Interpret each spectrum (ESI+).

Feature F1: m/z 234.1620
{"m_z": [55.0550,57.0706,69.0706,81.0704,83.0861,97.1016,100.0762,163.1483,198.1854,234.1624], "i": [0.34,0.31,0.46,0.26,0.95,0.62,0.28,0.48,0.26,1.00], "ann": ["C4H7+","C4H9+","C5H9+","C6H9+","C6H11+","C7H13+","C5H10NO+","","C12H24NO+","C12H25ClNO+ precursor"]}
Assignment: Tentative composition C12H25ClNO+. Elutes at 9.4 min.
Structure candidates for C12H24ClNO [M+H]+, most likely first: 12-chlorododecanamide, NC(=O)CCCCCCCCCCCCl (0.37); something else (0.63)

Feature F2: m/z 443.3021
{"m_z": [57.0705,74.0971,81.0704,133.1005,137.0596,217.9924,282.8616,299.2023,303.3400,443.3008], "i": [0.11,1.00,0.05,0.04,0.05,0.23,0.04,0.05,0.05,0.05], "ann": ["C4H9+","C4H12N+","C6H9+","","C8H9O2+","","","C20H27O2+","","C25H39N4O3+ precursor"]}
Assignment: Tentative composition C25H39N4O3+. Elutes at 9.1 min.

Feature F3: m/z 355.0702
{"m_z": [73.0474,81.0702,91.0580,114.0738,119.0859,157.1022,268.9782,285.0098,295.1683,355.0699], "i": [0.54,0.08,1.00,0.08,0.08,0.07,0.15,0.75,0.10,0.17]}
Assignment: Reads as siloxane background ion. Elutes at 9.1 min.

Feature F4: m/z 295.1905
{"m_z": [57.0706,83.0861,85.0290,101.0238,133.1014,139.1117,165.0546,175.1118,193.1225,221.1171], "i": [0.55,0.17,1.00,0.63,0.17,0.30,0.16,0.36,0.37,0.82], "ann": ["C4H9+","C6H11+","C4H5O2+","C4H5O3+","C10H13+","C9H15O+","C9H9O3+","C12H15O+","C12H17O2+","C13H17O3+"]}
Assignment: Likely formula C17H26O4 ([M+H]+, ion C17H27O4+). Elutes at 9.2 min.

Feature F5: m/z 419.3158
{"m_z": [57.0706,69.0706,71.0862,74.0971,85.1018,149.0235,220.1472,220.1710,303.3328,391.1500], "i": [0.55,0.07,1.00,0.51,0.55,0.84,0.18,0.12,0.08,0.08], "ann": ["C4H9+","C5H9+","C5H11+","","C6H13+","C8H5O3+","C14H20O2+•","","",""]}
Assignment: Likely formula C26H42O4 ([M+H]+, ion C26H43O4+). Elutes at 9.2 min.
Structure candidates for C26H42O4 [M+H]+, most likely first: Diisononyl phthalate, CC(C)CCCCCCOC(=O)c1ccccc1C(=O)OCCCCCCC(C)C (0.30); Bis(3,5,5-trimethylhexyl) phthalate, CC(CCOC(=O)c1ccccc1C(=O)OCCC(C)CC(C)(C)C)CC(C)(C)C (0.05); bis(2,4-dimethylheptyl) benzene-1,2-dicarboxylate, CCCC(C)CC(C)COC(=O)c1ccccc1C(=O)OCC(C)CC(C)CCC (0.03); something else (0.62)

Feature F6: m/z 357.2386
{"m_z": [131.0857,142.0863,209.1321,211.1443,237.1263,239.1393,255.1397,255.1704,325.2125,357.2427], "i": [0.04,0.46,0.04,0.04,0.04,0.12,0.05,0.66,1.00,0.09], "ann": ["C10H11+","C7H12NO2+","","","","C12H19N2O3+","","C13H23N2O3+","C17H29N2O4+","C18H33N2O5+ precursor"]}
Assignment: Likely formula C18H32N2O5 ([M+H]+, ion C18H33N2O5+). Elutes at 9.4 min.

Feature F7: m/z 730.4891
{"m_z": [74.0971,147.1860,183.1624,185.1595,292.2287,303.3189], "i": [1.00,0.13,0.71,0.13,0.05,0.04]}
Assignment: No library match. Ranked ion formulas (unconfirmed): C42H68NO9+, score 0.52. Top candidate: [M+H]+ of C42H67NO9. If C42H68NO9+: assigned ions: 292.2287 C18H30NO2+, 74.0971 C4H12N+. Elutes at 9.3 min.

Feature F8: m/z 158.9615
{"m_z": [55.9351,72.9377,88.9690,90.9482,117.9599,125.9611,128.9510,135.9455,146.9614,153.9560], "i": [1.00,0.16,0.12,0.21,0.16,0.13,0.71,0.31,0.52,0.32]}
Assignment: Reads as inorganic or metal-containing ion. Elutes at 9.3 min.

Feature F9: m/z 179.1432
{"m_z": [95.0861,109.1016,119.0859,121.1014,123.0807,135.1171,137.0961,137.1324,155.9337,179.1433], "i": [0.39,0.22,0.20,0.22,0.17,0.38,0.45,0.38,0.34,1.00], "ann": ["C7H11+","C8H13+","C9H11+","C9H13+","C8H11O+","C10H15+","C9H13O+","C10H17+","","C12H19O+ precursor"]}
Assignment: Likely formula C12H18O ([M+H]+, ion C12H19O+). Elutes at 9.3 min.

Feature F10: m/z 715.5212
{"m_z": [57.0343,59.0498,74.0971,117.0912,218.0602,303.3357], "i": [0.08,1.00,0.07,0.22,0.11,0.05], "ann": ["C3H5O+","C3H7O+","","C6H13O2+","",""]}
Assignment: Tentatively PPG (12), CC(O)COC(C)COC(C)COC(C)COC(C)COC(C)COC(C)COC(C)COC(C)COC(C)COC(C)COC(C)CO (C36H74O13, [M+H]+). Elutes at 9.4 min.
Structure candidates for C36H74O13 [M+H]+, most likely first: PPG (12), CC(O)COC(C)COC(C)COC(C)COC(C)COC(C)COC(C)COC(C)COC(C)COC(C)COC(C)COC(C)CO (0.60); something else (0.40)

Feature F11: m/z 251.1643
{"m_z": [57.0706,98.9846,123.0808,139.0391,177.0912,195.1016,204.9282,233.1529,251.1639], "i": [0.95,0.04,0.03,0.24,0.03,1.00,0.03,0.03,0.69], "ann": ["C4H9+","","","C7H7O3+","","C11H15O3+","","","C15H23O3+ precursor"]}
Assignment: Tentatively 3,5-Di-Tert-Butyl-4-Hydroxybenzoic Acid, CC(C)(C)c1cc(C(=O)O)cc(C(C)(C)C)c1O (C15H22O3, [M+H]+). Class: Benzene and substituted derivatives. Elutes at 9.3 min.
Structure candidates for C15H22O3 [M+H]+, most likely first: 3,5-Di-Tert-Butyl-4-Hydroxybenzoic Acid, CC(C)(C)c1cc(C(=O)O)cc(C(C)(C)C)c1O (0.69); something else (0.31)

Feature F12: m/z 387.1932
{"m_z": [57.0706,71.0498,83.0497,101.0602,175.0156,227.0471,231.0782,275.0681,331.1305,387.1910], "i": [0.14,0.15,0.25,0.11,1.00,0.06,0.13,0.20,0.89,0.04], "ann": ["C4H9+","C4H7O+","C5H7O+","C5H9O2+","","","","C13H11N2O5+","C17H19N2O5+","C21H27N2O5+ precursor"]}
Assignment: Tentative composition C21H27N2O5+. Elutes at 9.1 min.

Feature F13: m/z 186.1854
{"m_z": [55.9351,57.0706,69.0706,71.0499,71.0860,74.0607,88.0762,102.0918,116.1073,186.1853], "i": [0.02,0.12,0.02,0.01,0.02,0.06,0.24,0.12,0.04,1.00], "ann": ["","C4H9+","C5H9+","C4H7O+","C5H11+","C3H8NO+","C4H10NO+","C5H12NO+","C6H14NO+","C11H24NO+ precursor"]}
Assignment: Likely undecanamide, CCCCCCCCCCC(N)=O or a close isomer (C11H23NO, [M+H]+). Elutes at 9.2 min.
Structure candidates for C11H23NO [M+H]+, most likely first: undecanamide, CCCCCCCCCCC(N)=O (0.73); something else (0.27)

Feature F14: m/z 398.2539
{"m_z": [57.0706,74.0970,204.2080], "i": [0.11,1.00,0.04], "ann": ["C4H9+","C4H12N+",""]}
Assignment: Tentative composition C21H36NO6+. Elutes at 9.2 min.

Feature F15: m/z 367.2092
{"m_z": [69.0705,95.0857,107.0855,121.1013,147.0803,159.1169,173.1329,203.0627,218.9428,367.2083], "i": [0.05,0.08,0.07,0.22,0.06,0.06,0.07,0.14,0.15,1.00], "ann": ["C5H9+","C7H11+","C8H11+","C9H13+","C10H11O+","C12H15+","C13H17+","","","C18H32NaO6+ precursor"]}
Assignment: Tentative composition C18H32NaO6+. This scan alone may not settle the call. Elutes at 9.2 min.

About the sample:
Source given for the study: environmental samples
MS platform: Q Exactive HF
Preparation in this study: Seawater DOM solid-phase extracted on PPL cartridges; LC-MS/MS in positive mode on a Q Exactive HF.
Setting: ocean cast 12
Method: LC-MS/MS positive mode, Q Exactive HF
Material: seawater dissolved organic matter
Extract: PPL solid-phase extraction
Dataset: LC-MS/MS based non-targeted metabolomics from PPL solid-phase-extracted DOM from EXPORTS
